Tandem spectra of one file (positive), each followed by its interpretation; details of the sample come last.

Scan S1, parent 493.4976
DOMINANT (over 33%):
439.4515 [C29H59O2+ (loss of C4H6)],493.4990 [C33H65O2+ (precursor)]
INTERMEDIATE (8 to 33%):
95.0854 [C7H11+],97.1011 [C7H13+],109.1012 [C8H13+],111.1168 [C8H15+],123.1169 [C9H15+]
MINOR (up to 8%):
103.0754 [C5H11O2+],121.1012 [C9H13+],125.0962 [C8H13O+],135.1171 [C10H15+],137.1328 [C10H17+],139.1119 [C9H15O+],149.1327 [C11H17+],153.1276 [C10H17O+],163.1482 [C12H19+],167.1431 [C11H19O+],419.4250 [C29H55O+ (loss of C4H10O)]
Interpretation: Tentative composition C33H65O2+. A better scan would help confirm this. Retention 3892 s.

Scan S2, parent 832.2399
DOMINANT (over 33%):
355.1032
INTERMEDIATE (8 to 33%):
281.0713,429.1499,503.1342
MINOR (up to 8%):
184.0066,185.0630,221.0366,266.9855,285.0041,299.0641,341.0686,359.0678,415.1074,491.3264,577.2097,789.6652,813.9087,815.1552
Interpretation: Reads as siloxane background ion. A better scan would help confirm this. Retention 3912 s.

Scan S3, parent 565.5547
DOMINANT (over 33%):
95.0853 [C7H11+],97.1009 [C7H13+],109.1011 [C8H13+],239.2370 [C16H31O+],297.2784 [C19H37O2+],565.5569 [C37H73O3+ (precursor)]
INTERMEDIATE (8 to 33%):
99.1169 [C7H15+],111.1168 [C8H15+],113.1325 [C8H17+],123.1169 [C9H15+],127.1483 [C9H19+],137.1328 [C10H17+],221.2269 [C16H29+],257.2476 [C16H33O2+],282.2789,310.3118
MINOR (up to 8%):
125.1330 [C9H17+],151.1477 [C11H19+]
Interpretation: Tentative composition C37H73O3+. This ion alone may not settle the call. Retention 3915 s.

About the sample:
Organism: Homo sapiens
Acquired on: LTQ Orbitrap Velos
Study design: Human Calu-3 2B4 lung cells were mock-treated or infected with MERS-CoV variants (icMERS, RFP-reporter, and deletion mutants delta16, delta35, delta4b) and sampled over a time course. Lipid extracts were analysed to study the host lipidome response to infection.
Method: lipidomics, positive mode
Treatment: MERS-CoV delta4b mutant infection
Time: 7 hours
Material: Calu-3 2B4 cells
Dataset: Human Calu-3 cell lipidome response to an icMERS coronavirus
